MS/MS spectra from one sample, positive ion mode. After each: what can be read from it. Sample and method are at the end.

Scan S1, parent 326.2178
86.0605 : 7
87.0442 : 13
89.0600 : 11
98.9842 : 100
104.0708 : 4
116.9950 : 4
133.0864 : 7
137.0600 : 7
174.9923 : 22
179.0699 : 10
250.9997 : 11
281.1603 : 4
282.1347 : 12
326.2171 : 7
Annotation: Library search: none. No formula scored well. Small ions: 89.0600 C4H9O2+, 87.0442 C4H7O2+, 86.0605 C4H8NO+. Observed at 368 s. Energy setting: 30.

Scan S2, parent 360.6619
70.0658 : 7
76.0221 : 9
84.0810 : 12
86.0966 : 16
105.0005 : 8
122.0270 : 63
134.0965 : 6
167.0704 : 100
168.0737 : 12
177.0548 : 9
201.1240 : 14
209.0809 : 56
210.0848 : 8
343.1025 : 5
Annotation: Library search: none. No formula scored well. Small ions: 134.0965 C9H12N+, 86.0966 C5H12N+, 84.0810 C5H10N+, 70.0658 C4H8N+. Often a marker: 86.0966 (leucine or isoleucine immonium); isomers are possible. The spectrum may be mixed. Observed at 385 s. Energy setting: 30.

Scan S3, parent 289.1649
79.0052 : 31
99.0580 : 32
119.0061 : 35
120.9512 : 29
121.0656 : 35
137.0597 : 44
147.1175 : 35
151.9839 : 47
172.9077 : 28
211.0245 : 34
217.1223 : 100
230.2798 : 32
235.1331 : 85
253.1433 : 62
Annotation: Tentative composition C14H25O6+. Observed at 385 s. Energy setting: 30.
Peak assignments: 121.0656 C8H9O+ (C6H16O5 lost) | 137.0597 C8H9O2+ (C6H16O4 lost) | 147.1175 C11H15+ (C3H10O6 lost) | 217.1223 C14H17O2+ (H8O4 lost) | 235.1331 C14H19O3+ (3 H2O lost) | 253.1433 C14H21O4+ (2 H2O lost)

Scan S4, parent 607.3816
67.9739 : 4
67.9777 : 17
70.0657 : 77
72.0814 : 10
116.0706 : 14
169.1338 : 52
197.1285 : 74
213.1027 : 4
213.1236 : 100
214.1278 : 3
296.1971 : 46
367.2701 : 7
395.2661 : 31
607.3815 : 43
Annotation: Tentatively CC(C)C(NC(=O)C1CCCN1)C(=O)NC(C(=O)NC(C(=O)N1CCCC1C(=O)N1CCCC1C(=O)O)C(C)C)C(C)C or a related isomer (C30H50N6O7, [M+H]+). Class: Polypeptides. Observed at 389 s. Energy setting: 30.
Peak assignments: 70.0657 C4H8N+ | 72.0814 C4H10N+ | 116.0706 C5H10NO2+ | 169.1338 C9H17N2O+ | 197.1285 C10H17N2O2+ | 213.1236 C10H17N2O3+ | 296.1971 C15H26N3O3+ | 395.2661 C20H35N4O4+ | 607.3815 C30H51N6O7+ (precursor)
Chance of each structure for C30H50N6O7 [M+H]+: CC(C)C(NC(=O)C1CCCN1)C(=O)NC(C(=O)NC(C(=O)N1CCCC1C(=O)N1CCCC1C(=O)O)C(C)C)C(C)C (62%) | none of these (38%)

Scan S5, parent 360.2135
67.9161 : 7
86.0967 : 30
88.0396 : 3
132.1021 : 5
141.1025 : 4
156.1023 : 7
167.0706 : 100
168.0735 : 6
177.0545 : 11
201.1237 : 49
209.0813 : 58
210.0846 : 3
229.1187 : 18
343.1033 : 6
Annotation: Likely formula C16H29N3O6 ([M+H]+, ion C16H30N3O6+). A better scan would help confirm this. The spectrum may be mixed. Observed at 391 s. Energy setting: 30.
Peak assignments: 86.0967 C5H12N+ | 132.1021 C6H14NO2+ | 156.1023 C8H14NO2+ | 167.0706 C9H11O3+ (C7H19N3O3 lost) | 177.0545 C10H9O3+ (C6H21N3O3 lost) | 201.1237 C9H17N2O3+ (C7H13NO3 lost) | 229.1187 C10H17N2O4+ (C6H13NO2 lost)

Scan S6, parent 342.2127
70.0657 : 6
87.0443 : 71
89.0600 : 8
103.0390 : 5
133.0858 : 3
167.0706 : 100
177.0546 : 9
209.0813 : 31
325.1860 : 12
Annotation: Tentative composition C14H32NO8+. Observed at 392 s. Energy setting: 30.
Peak assignments: 87.0443 C4H7O2+ | 89.0600 C4H9O2+ | 103.0390 C4H7O3+ | 167.0706 C9H11O3+ (C5H21NO5 lost) | 177.0546 C10H9O3+ (C4H23NO5 lost) | 325.1860 C14H29O8+ (NH3 lost)

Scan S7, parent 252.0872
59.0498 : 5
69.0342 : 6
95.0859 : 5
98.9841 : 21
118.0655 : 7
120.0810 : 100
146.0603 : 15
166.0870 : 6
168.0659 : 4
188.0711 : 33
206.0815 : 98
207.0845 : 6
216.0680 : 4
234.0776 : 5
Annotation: [M+H]+ of C12H13NO5, probably n-carboxyacetyl-d-phenylalanine, O=C(O)CC(=O)NC(Cc1ccccc1)C(=O)O. Class: Carboxylic acids and derivatives. Observed at 408 s. Energy setting: 30.
Peak assignments: 59.0498 C3H7O+ (C9H7NO4 lost) | 69.0342 C4H5O+ (C8H9NO4 lost) | 95.0859 C7H11+ (C5H3NO5 lost) | 118.0655 C8H8N+ (C4H6O5 lost) | 120.0810 C8H10N+ phenylalanine immonium | 146.0603 C9H8NO+ (C3H6O4 lost) | 166.0870 C9H12NO2+ from *NC(Cc1ccccc1)C(=O)O | 168.0659 C8H10NO3+ (C4H4O2 lost) | 188.0711 C11H10NO2+ (CH2O2 + H2O lost) | 206.0815 C11H12NO3+ (CH2O2 lost)
Chance of each structure for C12H13NO5 [M+H]+: n-carboxyacetyl-d-phenylalanine, O=C(O)CC(=O)NC(Cc1ccccc1)C(=O)O (74%) | none of these (26%)

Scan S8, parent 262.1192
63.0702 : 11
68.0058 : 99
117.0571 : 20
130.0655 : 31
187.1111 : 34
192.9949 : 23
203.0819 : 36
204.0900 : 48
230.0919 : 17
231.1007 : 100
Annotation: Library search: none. No formula scored well. Losses from the precursor: CH4O to 230.0919. Small ions: 130.0655 C9H8N+. Often a marker: 130.0655 (indole methylene); isomers are possible. Observed at 410 s. Energy setting: 30.

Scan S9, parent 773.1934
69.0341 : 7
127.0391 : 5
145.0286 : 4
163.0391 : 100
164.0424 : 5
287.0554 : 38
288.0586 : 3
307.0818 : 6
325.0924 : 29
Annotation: Tentatively O=C(C=Cc1ccc(O)c(O)c1)OCC1OC(Oc2c(-c3ccc(O)cc3)oc3cc(OC4OC(CO)C(O)C(O)C4O)cc(O)c3c2=O)C(O)C(O)C1O or a related isomer (C36H36O19, [M+H]+). Class: Flavonoids. Observed at 412 s. Energy setting: 30.
Peak assignments: 69.0341 C4H5O+ | 127.0391 C6H7O3+ | 163.0391 C9H7O3+ | 287.0554 C15H11O6+ | 307.0818 C15H15O7+ | 325.0924 C15H17O8+
Chance of each structure for C36H36O19 [M+H]+: O=C(C=Cc1ccc(O)c(O)c1)OCC1OC(Oc2c(-c3ccc(O)cc3)oc3cc(OC4OC(CO)C(O)C(O)C4O)cc(O)c3c2=O)C(O)C(O)C1O (9%) | O=C(C=Cc1ccc(O)c(O)c1)OCC1OC(Oc2cc(O)c3c(=O)c(OC4OC(CO)C(O)C(O)C4O)c(-c4ccc(O)cc4)oc3c2)C(O)C(O)C1O (in silico) (3%) | none of these (88%)

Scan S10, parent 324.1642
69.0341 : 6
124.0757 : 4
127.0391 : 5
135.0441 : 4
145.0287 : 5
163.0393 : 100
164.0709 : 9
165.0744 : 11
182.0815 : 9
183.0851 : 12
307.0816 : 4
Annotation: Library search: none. No formula scored well. Small ions: 127.0391 C6H7O3+, 69.0341 C4H5O+. Observed at 413 s. Energy setting: 30.

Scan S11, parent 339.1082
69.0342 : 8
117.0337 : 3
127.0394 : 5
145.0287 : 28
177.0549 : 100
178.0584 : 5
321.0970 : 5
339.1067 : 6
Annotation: Tentatively HY-N2723, COc1cc(C=CC(=O)OCC2OC(O)C(O)C(O)C2O)ccc1O or a related isomer (C16H20O9, [M+H-H2O]+). Observed at 414 s. Energy setting: 30.
Peak assignments: 69.0342 C4H5O+ | 127.0394 C6H7O3+ | 145.0287 C9H5O2+ (C7H14O6 lost) | 177.0549 C10H9O3+ (C6H10O5 lost) | 321.0970 C16H17O7+ (H2O lost) | 339.1067 C16H19O8+ (precursor)
Chance of each structure for C16H20O9 [M+H-H2O]+: HY-N2723, COc1cc(C=CC(=O)OCC2OC(O)C(O)C(O)C2O)ccc1O (19%) | Feruloyl Hexoside, COc1cc(C=CC(=O)OC2OC(CO)C(O)C(O)C2O)ccc1O (14%) | none of these (67%)

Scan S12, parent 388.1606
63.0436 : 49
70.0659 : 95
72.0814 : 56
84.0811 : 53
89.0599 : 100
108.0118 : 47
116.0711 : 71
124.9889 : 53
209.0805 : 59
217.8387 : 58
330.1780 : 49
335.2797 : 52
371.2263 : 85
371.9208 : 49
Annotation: Tentative composition C17H26NO9+. Observed at 420 s. Energy setting: 30.
Peak assignments: 63.0436 C2H7O2+ | 70.0659 C4H8N+ | 72.0814 C4H10N+ | 84.0811 C5H10N+ | 89.0599 C4H9O2+ | 116.0711 C5H10NO2+ | 209.0805 C11H13O4+ (C6H13NO5 lost)

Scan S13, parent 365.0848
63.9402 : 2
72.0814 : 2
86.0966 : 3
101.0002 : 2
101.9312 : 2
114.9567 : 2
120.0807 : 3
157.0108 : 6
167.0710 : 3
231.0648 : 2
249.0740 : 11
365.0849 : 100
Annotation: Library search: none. No formula scored well. Small ions: 167.0710 C9H11O3+, 120.0807 C8H10N+, 86.0966 C5H12N+, 72.0814 C4H10N+. Often a marker: 120.0807 (phenylalanine immonium), 86.0966 (leucine or isoleucine immonium); isomers are possible. Observed at 420 s. Energy setting: 30.

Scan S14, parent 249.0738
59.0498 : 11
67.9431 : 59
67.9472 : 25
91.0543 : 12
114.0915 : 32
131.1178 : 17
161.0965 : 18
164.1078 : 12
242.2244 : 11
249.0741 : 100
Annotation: The ion is C11H14NaO5+. This ion alone may not settle the call. Some main peaks are unassigned, so the spectrum may be mixed. Observed at 421 s. Energy setting: 30.

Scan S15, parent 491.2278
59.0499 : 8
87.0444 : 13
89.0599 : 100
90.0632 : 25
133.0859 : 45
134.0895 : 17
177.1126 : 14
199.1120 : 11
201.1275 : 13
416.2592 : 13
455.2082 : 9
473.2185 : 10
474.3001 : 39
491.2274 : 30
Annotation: Tentative composition C26H35O9+. The spectrum may be mixed. Observed at 421 s. Energy setting: 30.
Peak assignments: 59.0499 C3H7O+ | 87.0444 C4H7O2+ | 89.0599 C4H9O2+ | 177.1126 C8H17O4+ | 199.1120 C14H15O+ | 201.1275 C14H17O+ | 455.2082 C26H31O7+ (2 H2O lost) | 473.2185 C26H33O8+ (H2O lost) | 491.2274 C26H35O9+ (precursor)

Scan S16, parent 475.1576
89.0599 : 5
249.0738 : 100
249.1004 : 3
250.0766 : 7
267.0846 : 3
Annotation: Tentative composition C22H28NaO10+. Observed at 422 s. Energy setting: 30.
Peak assignments: 89.0599 C4H9O2+ | 249.0738 C11H14NaO5+

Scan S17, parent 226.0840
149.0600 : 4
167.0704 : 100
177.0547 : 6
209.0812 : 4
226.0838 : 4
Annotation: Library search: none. Ranked ion formulas (unconfirmed): C7H17NO5P+, score 0.29; C12H13NNaO2+, score 0.10. Observed at 422 s. Energy setting: 30.

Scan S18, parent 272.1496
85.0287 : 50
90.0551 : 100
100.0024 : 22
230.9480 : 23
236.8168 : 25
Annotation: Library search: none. Ranked ion formulas (unconfirmed): C13H22NO5+, score 0.79. If C13H22NO5+: assigned ions: 100.0024 C3H2NO3+, 90.0551 C3H8NO2+, 85.0287 C4H5O2+. Observed at 422 s. Energy setting: 30.

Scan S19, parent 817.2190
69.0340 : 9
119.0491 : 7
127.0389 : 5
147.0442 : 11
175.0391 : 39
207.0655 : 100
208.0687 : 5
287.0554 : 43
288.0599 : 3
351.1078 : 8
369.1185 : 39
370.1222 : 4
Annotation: Tentatively COc1cc(C=CC(=O)OCC2OC(Oc3cc(O)c4c(=O)c(OC5OC(CO)C(O)C(O)C5O)c(-c5ccc(O)cc5)oc4c3)C(O)C(O)C2O)cc(OC)c1O or a related isomer (C38H40O20, [M+H]+). Class: Flavonoids. Observed at 424 s. Energy setting: 30.
Peak assignments: 69.0340 C4H5O+ | 119.0491 C8H7O+ | 127.0389 C6H7O3+ | 147.0442 C9H7O2+ | 175.0391 C10H7O3+ | 207.0655 C11H11O4+ | 287.0554 C15H11O6+ | 351.1078 C17H19O8+ | 369.1185 C17H21O9+
Chance of each structure for C38H40O20 [M+H]+: COc1cc(C=CC(=O)OCC2OC(Oc3cc(O)c4c(=O)c(OC5OC(CO)C(O)C(O)C5O)c(-c5ccc(O)cc5)oc4c3)C(O)C(O)C2O)cc(OC)c1O (24%) | COc1cc(C=CC(=O)OCC2OC(Oc3ccc(-c4oc5cc(O)cc(O)c5c(=O)c4OC4OC(CO)C(O)C(O)C4O)cc3)C(O)C(O)C2O)cc(OC)c1O (13%) | COc1cc(C=CC(=O)OC2C(COC3OC(CO)C(O)C(O)C3O)OC(Oc3cc4c(O)cc(=O)cc-4oc3-c3ccc(O)c(O)c3)C(O)C2O)cc(OC)c1O (10%) | COc1cc(C=CC(=O)OCC2OC(Oc3c(-c4ccc(O)cc4)oc4cc(OC5OC(CO)C(O)C(O)C5O)cc(O)c4c3=O)C(O)C(O)C2O)cc(OC)c1O (9%) | COc1cc(C=CC(=O)OC2C(Oc3c(-c4ccc(OC5OC(CO)C(O)C(O)C5O)cc4)oc4cc(O)cc(O)c4c3=O)OC(CO)C(O)C2O)cc(OC)c1O (5%) | none of these (39%)

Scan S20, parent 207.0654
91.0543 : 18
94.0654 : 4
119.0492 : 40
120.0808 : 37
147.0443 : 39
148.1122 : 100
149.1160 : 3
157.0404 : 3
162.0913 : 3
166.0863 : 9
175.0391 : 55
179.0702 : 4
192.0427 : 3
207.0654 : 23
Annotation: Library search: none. No formula scored well. Losses from the precursor: CH4O to 175.0391, C2H4O2 to 147.0443. Small ions: 91.0543 C7H7+. Often a marker: 91.0543 (benzyl or tropylium); isomers are possible. The spectrum may be mixed. Observed at 425 s. Energy setting: 30.

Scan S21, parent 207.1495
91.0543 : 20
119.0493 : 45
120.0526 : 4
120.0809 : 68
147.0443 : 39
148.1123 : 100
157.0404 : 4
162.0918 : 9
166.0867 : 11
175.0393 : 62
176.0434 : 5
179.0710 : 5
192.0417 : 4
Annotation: Tentative composition C12H19N2O+. This spectrum alone may not be enough to confirm it. The spectrum may be mixed. Observed at 425 s. Energy setting: 30.
Peak assignments: 91.0543 C7H7+ (C5H12N2O lost) | 119.0493 C8H7O+ (C4H12N2 lost) | 120.0809 C8H10N+ (C4H9NO lost) | 148.1123 C10H14N+ (C2H5NO lost) | 162.0918 C10H12NO+ (C2H7N lost)

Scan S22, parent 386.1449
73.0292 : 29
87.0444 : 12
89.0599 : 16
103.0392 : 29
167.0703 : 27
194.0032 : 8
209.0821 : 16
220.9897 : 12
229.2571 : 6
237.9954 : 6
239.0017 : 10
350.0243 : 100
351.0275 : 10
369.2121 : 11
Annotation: The ion is C17H24NO9+. This ion alone may not settle the call. Some main peaks are unassigned, so the spectrum may be mixed. Observed at 426 s. Energy setting: 30.

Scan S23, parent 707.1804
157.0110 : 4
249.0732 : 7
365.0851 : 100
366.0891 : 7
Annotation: Tentative composition C30H36NaO18+. Observed at 427 s. Energy setting: 30.
Peak assignments: 249.0732 C11H14NaO5+ | 365.0851 C15H18NaO9+

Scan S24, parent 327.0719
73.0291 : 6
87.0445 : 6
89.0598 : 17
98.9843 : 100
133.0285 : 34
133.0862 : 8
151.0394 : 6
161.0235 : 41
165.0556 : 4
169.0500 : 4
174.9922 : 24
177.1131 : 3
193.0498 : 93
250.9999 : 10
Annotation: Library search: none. No formula scored well. Small ions: 89.0598 C4H9O2+, 87.0445 C4H7O2+, 73.0291 C3H5O2+. Often a marker: 89.0598 (polyethylene glycol unit); isomers are possible. Observed at 427 s. Energy setting: 30.

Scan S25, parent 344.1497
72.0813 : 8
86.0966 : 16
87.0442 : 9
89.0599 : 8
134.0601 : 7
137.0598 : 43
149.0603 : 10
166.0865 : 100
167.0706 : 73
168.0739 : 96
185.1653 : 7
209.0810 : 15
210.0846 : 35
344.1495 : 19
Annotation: Tentative composition C19H22NO5+. The spectrum may be mixed. Observed at 428 s. Energy setting: 30.
Peak assignments: 72.0813 C4H10N+ | 86.0966 C5H12N+ | 87.0442 C4H7O2+ | 134.0601 C8H8NO+ | 137.0598 C8H9O2+ | 149.0603 C9H9O2+ (C10H13NO3 lost) | 166.0865 C9H12NO2+ (C10H10O3 lost) | 167.0706 C9H11O3+ (C10H11NO2 lost) | 209.0810 C11H13O4+ (C8H9NO lost) | 344.1495 C19H22NO5+ (precursor)

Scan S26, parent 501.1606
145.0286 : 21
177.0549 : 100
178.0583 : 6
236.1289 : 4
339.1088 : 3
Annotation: Likely formula C22H30O14 ([M+H-H2O]+, ion C22H29O13+). Class: Cinnamic acids and derivatives. Observed at 428 s. Energy setting: 30.
Peak assignments: 145.0286 C9H5O2+ | 177.0549 C10H9O3+
Chance of each structure for C22H30O14 [M+H-H2O]+: Sibiricose A5, COc1cc(C=CC(=O)OC2C(O)C(CO)OC2(CO)OC2OC(CO)C(O)C(O)C2O)ccc1O (8%) | Arillatose B, COc1cc(C=CC(=O)OCC2OC(OC3(CO)OC(CO)C(O)C3O)C(O)C(O)C2O)ccc1O (6%) | none of these (86%)

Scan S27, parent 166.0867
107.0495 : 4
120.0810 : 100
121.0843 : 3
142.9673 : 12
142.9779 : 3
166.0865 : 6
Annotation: Tentatively Phenylalanine, NC(Cc1ccccc1)C(=O)O or a related isomer (C9H11NO2, [M+H]+). Class: Carboxylic acids and derivatives. Observed at 431 s. Energy setting: 30.
Peak assignments: 120.0810 C8H10N+ (CH2O2 lost) | 166.0865 C9H12NO2+ (precursor)
Chance of each structure for C9H11NO2 [M+H]+: Phenylalanine, NC(Cc1ccccc1)C(=O)O (45%) | none of these (55%)

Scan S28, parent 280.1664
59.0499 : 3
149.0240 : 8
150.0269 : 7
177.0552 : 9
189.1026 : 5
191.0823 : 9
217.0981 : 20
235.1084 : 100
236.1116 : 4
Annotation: Tentative composition C14H22N3O3+. Observed at 431 s. Energy setting: 30.
Peak assignments: 149.0240 C8H5O3+ (C6H17N3 lost) | 177.0552 C10H9O3+ (C4H13N3 lost) | 189.1026 C11H13N2O+ (C3H9NO2 lost) | 191.0823 C10H11N2O2+ (C4H11NO lost) | 217.0981 C12H13N2O2+ (C2H9NO lost) | 235.1084 C12H15N2O3+ (C2H7N lost)

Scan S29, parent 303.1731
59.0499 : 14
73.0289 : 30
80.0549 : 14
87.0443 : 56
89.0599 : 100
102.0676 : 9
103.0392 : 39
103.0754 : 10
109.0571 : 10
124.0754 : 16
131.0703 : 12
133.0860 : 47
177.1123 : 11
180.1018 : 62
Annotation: The ion is C22H23O+. May be an in-source fragment. Some main peaks are unassigned, so the spectrum may be mixed. Observed at 437 s. Energy setting: 30.

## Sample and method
Instrument: Thermo Scientific Q Exactive Plus
Repository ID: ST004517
